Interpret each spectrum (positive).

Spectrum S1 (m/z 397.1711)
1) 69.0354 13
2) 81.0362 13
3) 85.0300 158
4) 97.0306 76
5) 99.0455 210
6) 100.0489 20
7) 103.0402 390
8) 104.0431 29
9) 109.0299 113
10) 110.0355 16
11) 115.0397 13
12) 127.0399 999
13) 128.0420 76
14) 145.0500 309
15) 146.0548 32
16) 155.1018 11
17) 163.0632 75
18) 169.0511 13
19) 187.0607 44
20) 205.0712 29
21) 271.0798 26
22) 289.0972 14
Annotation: Fragments with one fitting formula: 127.0399 C6H7O3+, 103.0402 C4H7O3+. Elutes at 3.1 min.

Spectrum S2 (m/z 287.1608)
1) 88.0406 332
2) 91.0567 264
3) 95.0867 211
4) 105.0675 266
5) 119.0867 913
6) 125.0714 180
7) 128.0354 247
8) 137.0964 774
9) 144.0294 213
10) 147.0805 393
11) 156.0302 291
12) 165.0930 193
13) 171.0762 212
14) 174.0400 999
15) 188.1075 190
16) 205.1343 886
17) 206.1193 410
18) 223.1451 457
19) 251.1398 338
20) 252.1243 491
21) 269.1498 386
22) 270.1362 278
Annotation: C13H23N2O5+; most likely C13H22N2O5 as [M+H]+. No structure assigned. Class: Carboxylic acids and derivatives. Confidence 0.85. Elutes at 3.1 min.
Peak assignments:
88.0406: C3H6NO2+
95.0867: C7H11+
119.0867: C9H11+
125.0714: C6H9N2O+
128.0354: C5H6NO3+
137.0964: C9H13O+
144.0294: C5H6NO4+
147.0805: C10H11O+
156.0302: C6H6NO4+
171.0762: C7H11N2O3+
174.0400: C6H8NO5+
188.1075: C12H14NO+ (loss of CH9NO4)
205.1343: C12H17N2O+ (loss of CH6O4)
206.1193: C12H16NO2+ (loss of CH7NO3)
223.1451: C12H19N2O2+ (loss of CH2O2 + H2O)
251.1398: C13H19N2O3+ (loss of 2 H2O)
252.1243: C13H18NO4+ (loss of H2O + NH3)
269.1498: C13H21N2O4+ (loss of H2O)
270.1362: C13H20NO5+ (loss of NH3)

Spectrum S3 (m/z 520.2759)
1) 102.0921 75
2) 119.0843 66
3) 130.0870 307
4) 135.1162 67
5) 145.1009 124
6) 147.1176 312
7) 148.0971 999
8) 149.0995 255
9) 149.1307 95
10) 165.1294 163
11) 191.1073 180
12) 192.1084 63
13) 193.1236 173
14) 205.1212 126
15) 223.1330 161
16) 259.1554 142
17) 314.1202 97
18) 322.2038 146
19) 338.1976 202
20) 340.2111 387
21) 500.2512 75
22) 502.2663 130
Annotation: Best ion formula, uncertain: C24H42NO11+. Confidence 0.59. Elutes at 3.2 min.
Peak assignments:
102.0921: C5H12NO+
130.0870: C6H12NO2+
145.1009: C11H13+
147.1176: C11H15+
148.0971: C6H14NO3+
191.1073: C12H15O2+
193.1236: C12H17O2+
223.1330: C13H19O3+
259.1554: C13H23O5+
322.2038: C18H28NO4+
338.1976: C18H28NO5+
502.2663: C24H40NO10+ (loss of H2O)

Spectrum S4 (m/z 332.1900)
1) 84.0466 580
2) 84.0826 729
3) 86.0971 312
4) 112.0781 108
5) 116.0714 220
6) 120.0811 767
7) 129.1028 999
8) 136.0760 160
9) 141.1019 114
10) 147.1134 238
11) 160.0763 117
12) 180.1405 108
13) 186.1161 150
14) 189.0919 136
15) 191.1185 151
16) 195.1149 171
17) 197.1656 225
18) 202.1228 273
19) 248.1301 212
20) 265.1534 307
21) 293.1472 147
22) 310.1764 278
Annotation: Fragments with one fitting formula: 147.1134 C6H15N2O2+, 120.0811 C8H10N+, 116.0714 C5H10NO2+, 86.0971 C5H12N+. Elutes at 3.2 min.

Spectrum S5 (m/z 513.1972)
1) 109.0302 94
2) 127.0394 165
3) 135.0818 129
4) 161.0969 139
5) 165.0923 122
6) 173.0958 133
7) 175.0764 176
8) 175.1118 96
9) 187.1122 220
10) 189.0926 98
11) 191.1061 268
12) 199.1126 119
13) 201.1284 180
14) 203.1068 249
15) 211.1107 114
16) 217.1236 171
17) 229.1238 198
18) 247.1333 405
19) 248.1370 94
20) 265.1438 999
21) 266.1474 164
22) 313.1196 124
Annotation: C24H33O12+; most likely C24H32O12 as [M+H]+. No structure assigned. Confidence 0.83. Elutes at 3.3 min.
Peak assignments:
127.0394: C6H7O3+
135.0818: C9H11O+
161.0969: C11H13O+
165.0923: C10H13O2+
173.0958: C12H13O+
175.0764: C11H11O2+
175.1118: C12H15O+
187.1122: C13H15O+
189.0926: C12H13O2+
199.1126: C14H15O+
201.1284: C14H17O+
203.1068: C13H15O2+
217.1236: C14H17O2+
229.1238: C15H17O2+
247.1333: C15H19O3+
265.1438: C15H21O4+

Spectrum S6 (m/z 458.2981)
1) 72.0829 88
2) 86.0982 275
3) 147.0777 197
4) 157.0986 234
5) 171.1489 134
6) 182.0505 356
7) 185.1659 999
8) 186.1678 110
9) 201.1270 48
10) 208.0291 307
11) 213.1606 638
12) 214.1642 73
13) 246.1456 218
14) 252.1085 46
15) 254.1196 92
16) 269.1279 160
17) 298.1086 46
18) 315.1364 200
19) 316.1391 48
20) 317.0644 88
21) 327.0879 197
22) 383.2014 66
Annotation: Best ion formula, uncertain: C21H40N5O6+. Confidence 0.75. Elutes at 3.3 min.
Peak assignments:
147.0777: C5H11N2O3+
157.0986: C7H13N2O2+
185.1659: C10H21N2O+
213.1606: C11H21N2O2+
246.1456: C10H20N3O4+
269.1279: C13H19NO5+•
Ranked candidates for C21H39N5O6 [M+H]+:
CCC(C)C(NC(=O)C(NC(=O)C(N)C(C)C)C(C)C)C(=O)NC(CCC(N)=O)C(=O)O: 14%
CC(C)CC(N)C(=O)NC(C(=O)NC(C(=O)NC(CCC(N)=O)C(=O)O)C(C)C)C(C)C (in silico): 3%
something else: 83%

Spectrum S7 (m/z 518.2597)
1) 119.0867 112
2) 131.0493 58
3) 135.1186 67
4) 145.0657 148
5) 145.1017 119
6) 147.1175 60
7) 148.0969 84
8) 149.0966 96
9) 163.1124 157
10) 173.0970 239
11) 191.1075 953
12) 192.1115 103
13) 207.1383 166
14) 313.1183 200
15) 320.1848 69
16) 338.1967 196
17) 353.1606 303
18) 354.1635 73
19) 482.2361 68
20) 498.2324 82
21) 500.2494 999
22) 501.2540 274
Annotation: Precursor loses H2O to 500.2494, C6H12O6 to 338.1967. Fragments with one fitting formula: 148.0969 C6H14NO3+, 147.1175 C11H15+, 145.1017 C11H13+, 119.0867 C9H11+. Elutes at 3.3 min.

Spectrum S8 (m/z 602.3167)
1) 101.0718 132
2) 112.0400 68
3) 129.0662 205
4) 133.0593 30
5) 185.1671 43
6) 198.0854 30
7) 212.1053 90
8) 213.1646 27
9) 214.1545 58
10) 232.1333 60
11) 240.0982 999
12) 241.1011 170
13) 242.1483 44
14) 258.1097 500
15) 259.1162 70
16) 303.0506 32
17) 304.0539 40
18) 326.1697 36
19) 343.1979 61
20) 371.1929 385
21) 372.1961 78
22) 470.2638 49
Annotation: Best ion formula, uncertain: C25H44N7O10+. Confidence 0.52. Elutes at 3.3 min.
Peak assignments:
101.0718: C4H9N2O+
112.0400: C5H6NO2+
129.0662: C5H9N2O2+
232.1333: C14H18NO2+
240.0982: C10H14N3O4+
242.1483: C6H20N5O5+
304.0539: C8H10N5O8+
470.2638: C21H36N5O7+

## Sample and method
Source given for the study: food metagenome
Instrument: maXis
Extract: ethanol-water (19:1)
Method: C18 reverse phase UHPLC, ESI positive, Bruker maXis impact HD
Setting: solid material, frozen
Material: Mung_beans_NS_as_to_fat_added_in_cooking
Food category: food_source_plant
Data set: GFOP - Food - Beverage - Data set 1
